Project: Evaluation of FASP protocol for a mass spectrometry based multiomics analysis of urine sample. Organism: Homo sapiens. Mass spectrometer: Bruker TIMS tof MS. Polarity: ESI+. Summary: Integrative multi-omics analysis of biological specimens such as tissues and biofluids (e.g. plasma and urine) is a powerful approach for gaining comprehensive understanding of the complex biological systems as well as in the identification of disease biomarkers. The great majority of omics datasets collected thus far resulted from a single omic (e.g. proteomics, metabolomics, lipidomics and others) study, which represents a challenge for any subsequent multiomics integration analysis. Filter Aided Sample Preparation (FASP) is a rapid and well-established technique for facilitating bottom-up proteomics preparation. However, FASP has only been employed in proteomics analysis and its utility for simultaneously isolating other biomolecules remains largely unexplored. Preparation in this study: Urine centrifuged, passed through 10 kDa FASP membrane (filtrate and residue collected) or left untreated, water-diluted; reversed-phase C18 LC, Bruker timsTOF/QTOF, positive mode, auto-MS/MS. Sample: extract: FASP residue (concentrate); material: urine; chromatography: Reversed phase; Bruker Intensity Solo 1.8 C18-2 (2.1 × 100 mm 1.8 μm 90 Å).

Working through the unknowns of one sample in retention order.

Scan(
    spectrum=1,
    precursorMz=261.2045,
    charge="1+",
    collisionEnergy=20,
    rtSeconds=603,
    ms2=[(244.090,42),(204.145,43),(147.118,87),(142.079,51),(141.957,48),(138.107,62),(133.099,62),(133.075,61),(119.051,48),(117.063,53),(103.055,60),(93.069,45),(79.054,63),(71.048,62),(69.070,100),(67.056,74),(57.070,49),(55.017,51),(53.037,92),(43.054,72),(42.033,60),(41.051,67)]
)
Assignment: Best ion formula, uncertain: C14H29O4+.

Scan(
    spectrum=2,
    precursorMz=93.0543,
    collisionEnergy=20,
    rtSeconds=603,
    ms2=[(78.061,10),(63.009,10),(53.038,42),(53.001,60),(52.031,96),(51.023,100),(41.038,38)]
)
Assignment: Best ion formula, uncertain: C3H9O3+. Some main peaks are unassigned, so the spectrum may be mixed.

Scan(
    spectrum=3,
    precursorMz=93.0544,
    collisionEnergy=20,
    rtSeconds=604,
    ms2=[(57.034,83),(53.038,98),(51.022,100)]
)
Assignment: Best ion formula, uncertain: C3H9O3+. A better scan would help confirm this. Some main peaks are unassigned, so the spectrum may be mixed.

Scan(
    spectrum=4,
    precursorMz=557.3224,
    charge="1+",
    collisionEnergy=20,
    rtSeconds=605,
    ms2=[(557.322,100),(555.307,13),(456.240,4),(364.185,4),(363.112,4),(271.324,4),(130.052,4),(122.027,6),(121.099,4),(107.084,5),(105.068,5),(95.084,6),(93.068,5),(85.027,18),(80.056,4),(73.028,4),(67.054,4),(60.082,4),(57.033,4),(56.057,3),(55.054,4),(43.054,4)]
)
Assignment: Fragments with one fitting formula: 73.028 C3H5O2+, 67.054 C5H7+, 57.033 C3H5O+, 55.054 C4H7+, 43.054 C3H7+.

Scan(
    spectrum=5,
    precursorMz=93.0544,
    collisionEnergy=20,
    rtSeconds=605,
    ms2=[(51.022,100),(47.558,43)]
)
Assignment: Best ion formula, uncertain: C3H9O3+. A better scan would help confirm this.

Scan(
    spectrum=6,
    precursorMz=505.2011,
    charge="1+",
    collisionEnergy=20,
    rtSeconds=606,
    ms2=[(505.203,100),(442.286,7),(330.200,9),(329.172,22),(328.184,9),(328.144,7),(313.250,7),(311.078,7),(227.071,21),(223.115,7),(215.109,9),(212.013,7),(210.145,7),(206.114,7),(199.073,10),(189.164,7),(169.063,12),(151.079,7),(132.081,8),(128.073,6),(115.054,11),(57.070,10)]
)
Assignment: Best ion formula, uncertain: C24H34NaO10+. This ion alone may not settle the call.

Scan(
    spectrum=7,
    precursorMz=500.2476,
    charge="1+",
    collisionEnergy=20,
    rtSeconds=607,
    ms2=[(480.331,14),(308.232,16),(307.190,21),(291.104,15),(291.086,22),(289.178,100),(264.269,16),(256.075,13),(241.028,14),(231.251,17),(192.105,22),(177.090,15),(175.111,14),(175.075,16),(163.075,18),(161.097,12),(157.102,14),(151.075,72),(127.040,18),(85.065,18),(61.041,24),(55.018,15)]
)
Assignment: Best ion formula, uncertain: C24H38NO10+. A better scan would help confirm this.
Peak assignments: 307.190 C18H27O4+ (C6H11NO6 lost); 289.178 C18H25O3+; 256.075 C18H10NO+; 177.090 C11H13O2+; 175.111 C12H15O+; 175.075 C11H11O2+; 163.075 C10H11O2+; 151.075 C9H11O2+; 85.065 C5H9O+; 55.018 C3H3O+

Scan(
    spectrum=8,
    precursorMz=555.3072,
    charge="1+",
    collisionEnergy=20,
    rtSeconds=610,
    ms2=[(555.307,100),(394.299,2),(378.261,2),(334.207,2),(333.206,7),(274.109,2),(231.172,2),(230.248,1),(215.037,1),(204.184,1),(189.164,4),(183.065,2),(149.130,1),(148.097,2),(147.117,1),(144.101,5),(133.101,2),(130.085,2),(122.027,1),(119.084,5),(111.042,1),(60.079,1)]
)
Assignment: Fragments with one fitting formula: 147.117 C11H15+, 144.101 C7H14NO2+, 133.101 C10H13+.

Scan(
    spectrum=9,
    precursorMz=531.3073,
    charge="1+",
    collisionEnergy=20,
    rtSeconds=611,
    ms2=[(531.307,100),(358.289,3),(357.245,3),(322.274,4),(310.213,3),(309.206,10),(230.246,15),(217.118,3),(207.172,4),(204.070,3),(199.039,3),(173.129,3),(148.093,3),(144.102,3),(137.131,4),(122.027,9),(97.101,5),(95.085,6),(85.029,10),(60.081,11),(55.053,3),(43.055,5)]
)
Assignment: Fragments with one fitting formula: 144.102 C7H14NO2+, 97.101 C7H13+, 95.085 C7H11+, 60.081 C3H10N+.

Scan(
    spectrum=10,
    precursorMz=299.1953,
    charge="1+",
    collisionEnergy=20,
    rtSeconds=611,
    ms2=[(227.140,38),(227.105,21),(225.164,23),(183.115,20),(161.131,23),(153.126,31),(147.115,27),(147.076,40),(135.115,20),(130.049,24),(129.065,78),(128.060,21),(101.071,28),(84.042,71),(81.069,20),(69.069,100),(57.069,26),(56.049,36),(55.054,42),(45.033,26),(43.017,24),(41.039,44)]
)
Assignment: Best ion formula, uncertain: C15H27N2O4+. Class: Carboxylic acids and derivatives. The spectrum may be mixed.
Peak assignments: 161.131 C12H17+ (C3H10N2O4 lost); 153.126 C10H17O+ (C5H10N2O3 lost); 147.076 C5H11N2O3+ (C10H16O lost); 130.049 C5H8NO3+ (C10H19NO lost); 129.065 C5H9N2O2+ (C10H18O2 lost); 101.071 C4H9N2O+ (C11H18O3 lost); 81.069 C6H9+; 69.069 C5H9+; 57.069 C4H9+; 56.049 C3H6N+; 55.054 C4H7+; 45.033 C2H5O+; 43.017 C2H3O+; 41.039 C3H5+

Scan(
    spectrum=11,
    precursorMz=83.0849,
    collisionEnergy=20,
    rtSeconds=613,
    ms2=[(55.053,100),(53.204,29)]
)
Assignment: Best ion formula, uncertain: C6H11+. May be an in-source fragment.

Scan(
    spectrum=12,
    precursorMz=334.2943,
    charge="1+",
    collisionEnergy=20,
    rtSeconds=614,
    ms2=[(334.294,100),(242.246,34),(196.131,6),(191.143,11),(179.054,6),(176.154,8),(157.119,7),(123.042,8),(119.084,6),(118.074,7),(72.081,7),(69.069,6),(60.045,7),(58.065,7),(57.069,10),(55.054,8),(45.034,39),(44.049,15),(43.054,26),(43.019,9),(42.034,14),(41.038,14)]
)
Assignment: Tentative formulas, best first: C18H40NO4+ (59% of fragment height). Assuming C18H40NO4+: fragment formulas: 242.246 C15H32NO+, 69.069 C5H9+, 57.069 C4H9+, 55.054 C4H7+, 45.034 C2H5O+, 43.054 C3H7+, 41.038 C3H5+.

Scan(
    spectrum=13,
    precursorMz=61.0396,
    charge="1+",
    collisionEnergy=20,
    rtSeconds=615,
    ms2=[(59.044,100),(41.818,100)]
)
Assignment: Best ion formula, uncertain: CH5N2O+. A better scan would help confirm this. Some main peaks are unassigned, so the spectrum may be mixed.

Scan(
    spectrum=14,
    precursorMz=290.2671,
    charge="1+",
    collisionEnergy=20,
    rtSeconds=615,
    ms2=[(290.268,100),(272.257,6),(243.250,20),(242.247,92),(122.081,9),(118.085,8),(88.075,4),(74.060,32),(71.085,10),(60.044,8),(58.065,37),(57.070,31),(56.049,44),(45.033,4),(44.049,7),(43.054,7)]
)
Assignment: C16H36NO3+; most likely C16H35NO3 as [M+H]+. No structure assigned. Class: Organonitrogen compounds.
Structure candidates for C16H35NO3 [M+H]+, most likely first: N,N-bis(2-hydroxyethyl)dodecan-1-amine oxide, CCCCCCCCCCCC[N+]([O-])(CCO)CCO (49%); something else (51%)
Peak assignments: 290.268 precursor; 272.257 C16H34NO2+ (H2O lost); 242.247 C15H32NO+ (CH4O2 lost); 122.081 C4H12NO3+ (C12H24 lost); 118.085 C5H12NO2+ (C11H24O lost); 88.075 C4H10NO+; 74.060 C3H8NO+; 71.085 C5H11+; 60.044 C2H6NO+; 58.065 C3H8N+; 57.070 C4H9+; 56.049 C3H6N+; 45.033 C2H5O+; 44.049 C2H6N+; 43.054 C3H7+

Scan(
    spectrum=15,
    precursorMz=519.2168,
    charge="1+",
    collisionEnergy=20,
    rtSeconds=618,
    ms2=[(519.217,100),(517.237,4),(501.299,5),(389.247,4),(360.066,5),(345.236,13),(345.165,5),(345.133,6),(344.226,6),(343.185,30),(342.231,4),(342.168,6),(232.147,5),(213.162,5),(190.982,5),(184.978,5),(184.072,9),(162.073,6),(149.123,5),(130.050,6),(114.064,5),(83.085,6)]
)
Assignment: Best ion formula, uncertain: C25H36NaO10+. A better scan would help confirm this.

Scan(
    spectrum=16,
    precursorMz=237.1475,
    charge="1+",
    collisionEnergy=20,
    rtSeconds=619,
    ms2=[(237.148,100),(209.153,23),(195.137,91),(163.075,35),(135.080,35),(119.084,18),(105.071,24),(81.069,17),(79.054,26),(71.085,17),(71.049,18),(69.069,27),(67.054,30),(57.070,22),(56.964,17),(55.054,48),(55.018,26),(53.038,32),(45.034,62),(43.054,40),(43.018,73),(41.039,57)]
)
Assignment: C14H21O3+; most likely C14H20O3 as [M+H]+. No structure assigned.
Peak assignments: 237.148 precursor; 209.153 C13H21O2+ (CO lost); 195.137 C12H19O2+ (C2H2O lost); 163.075 C10H11O2+ (C4H10O lost); 135.080 C9H11O+ (C5H10O2 lost); 119.084 C9H11+ (C5H10O3 lost); 81.069 C6H9+ (C8H12O3 lost); 79.054 C6H7+ (C8H14O3 lost); 71.085 C5H11+ (C9H10O3 lost); 71.049 C4H7O+ (C10H14O2 lost); 69.069 C5H9+ (C9H12O3 lost); 67.054 C5H7+ (C9H14O3 lost); 57.070 C4H9+ (C10H12O3 lost); 55.054 C4H7+ (C10H14O3 lost); 55.018 C3H3O+ (C11H18O2 lost); 53.038 C4H5+ (C10H16O3 lost); 45.034 C2H5O+ (C12H16O2 lost); 43.054 C3H7+ (C11H14O3 lost); 43.018 C2H3O+ (C12H18O2 lost); 41.039 C3H5+ (C11H16O3 lost)

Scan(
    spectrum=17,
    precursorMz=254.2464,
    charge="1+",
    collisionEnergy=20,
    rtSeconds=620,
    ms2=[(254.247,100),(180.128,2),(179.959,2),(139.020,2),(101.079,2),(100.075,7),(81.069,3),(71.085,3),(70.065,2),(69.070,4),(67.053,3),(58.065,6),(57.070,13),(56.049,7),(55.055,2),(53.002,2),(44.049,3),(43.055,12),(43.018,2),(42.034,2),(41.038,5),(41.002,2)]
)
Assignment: Ion formula C16H32NO+; adduct and structure open. A better scan would help confirm this.
Peak assignments: 254.247 precursor; 100.075 C5H10NO+ (C11H22 lost); 81.069 C6H9+ (C10H23NO lost); 71.085 C5H11+ (C11H21NO lost); 70.065 C4H8N+ (C12H24O lost); 69.070 C5H9+ (C11H23NO lost); 67.053 C5H7+ (C11H25NO lost); 58.065 C3H8N+ (C13H24O lost); 57.070 C4H9+ (C12H23NO lost); 56.049 C3H6N+ (C13H26O lost); 55.055 C4H7+ (C12H25NO lost); 53.002 C3HO+; 44.049 C2H6N+; 43.055 C3H7+; 43.018 C2H3O+; 42.034 C2H4N+; 41.038 C3H5+; 41.002 C2HO+

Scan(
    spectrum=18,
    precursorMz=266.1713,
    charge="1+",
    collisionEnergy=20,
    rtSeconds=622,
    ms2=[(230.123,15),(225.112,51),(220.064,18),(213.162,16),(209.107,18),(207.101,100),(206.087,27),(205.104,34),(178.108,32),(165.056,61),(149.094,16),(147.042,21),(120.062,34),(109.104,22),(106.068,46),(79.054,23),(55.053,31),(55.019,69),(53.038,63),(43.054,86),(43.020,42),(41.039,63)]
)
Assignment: Fragments with one fitting formula: 53.038 C4H5+, 43.054 C3H7+, 41.039 C3H5+.

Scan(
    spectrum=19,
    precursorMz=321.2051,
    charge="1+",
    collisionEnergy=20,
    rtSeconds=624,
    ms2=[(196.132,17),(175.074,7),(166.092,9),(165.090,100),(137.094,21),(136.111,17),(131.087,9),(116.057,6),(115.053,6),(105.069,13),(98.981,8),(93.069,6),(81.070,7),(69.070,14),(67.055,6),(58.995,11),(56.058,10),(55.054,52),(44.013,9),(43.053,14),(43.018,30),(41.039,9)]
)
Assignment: C19H29O4+; most likely C19H28O4 as [M+H]+. No structure assigned.
Structure candidates for C19H28O4 [M+H]+, most likely first: 5'-Carboxy-alpha-chromanol, Cc1c(C)c2c(c(C)c1O)CCC(C)(CCCC(C)C(=O)O)O2 (40%); Cc1c(C)c2c(c(C)c1O)CCC(C)(CCC(=O)OC(C)C)O2 (6%); CCC1=CC(CC)(CC(C=CC(C)=O)CC)OC1=CC(=O)OC (3%); something else (51%)
Peak assignments: 175.074 C11H11O2+ (C8H18O2 lost); 165.090 C10H13O2+ (C9H16O2 lost); 115.053 C9H7+; 105.069 C8H9+; 93.069 C7H9+; 81.070 C6H9+; 69.070 C5H9+; 55.054 C4H7+; 43.053 C3H7+; 43.018 C2H3O+; 41.039 C3H5+

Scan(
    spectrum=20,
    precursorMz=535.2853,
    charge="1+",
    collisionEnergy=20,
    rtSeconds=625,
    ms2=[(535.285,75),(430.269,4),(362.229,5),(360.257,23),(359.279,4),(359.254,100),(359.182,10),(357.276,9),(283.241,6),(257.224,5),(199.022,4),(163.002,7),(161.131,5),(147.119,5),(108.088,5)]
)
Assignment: Best ion formula, uncertain: C27H44NaO9+.
Peak assignments: 535.285 precursor; 359.279 C20H39O5+ (C7H5NaO4 lost); 359.254 C21H36NaO3+ (C6H8O6 lost); 359.182 C19H28NaO5+ (C8H16O4 lost); 283.241 C21H31+; 257.224 C19H29+; 161.131 C12H17+

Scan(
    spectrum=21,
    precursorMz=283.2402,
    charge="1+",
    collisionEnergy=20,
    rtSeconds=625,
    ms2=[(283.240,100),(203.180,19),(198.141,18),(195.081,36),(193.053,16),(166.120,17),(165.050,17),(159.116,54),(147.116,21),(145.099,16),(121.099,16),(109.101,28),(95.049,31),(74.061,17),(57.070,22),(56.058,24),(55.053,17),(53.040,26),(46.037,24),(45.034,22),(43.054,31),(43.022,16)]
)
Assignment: Ion formula C21H31+; adduct and structure open. May be an in-source fragment. Some main peaks are unassigned, so the spectrum may be mixed.

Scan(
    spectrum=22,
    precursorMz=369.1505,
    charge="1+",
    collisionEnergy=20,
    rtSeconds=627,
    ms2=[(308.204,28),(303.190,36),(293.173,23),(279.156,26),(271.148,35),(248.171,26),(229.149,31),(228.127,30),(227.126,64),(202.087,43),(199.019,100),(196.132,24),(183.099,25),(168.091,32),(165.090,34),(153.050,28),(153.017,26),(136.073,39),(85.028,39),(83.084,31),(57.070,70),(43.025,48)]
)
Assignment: Fragments with one fitting formula: 85.028 C4H5O2+, 57.070 C4H9+.
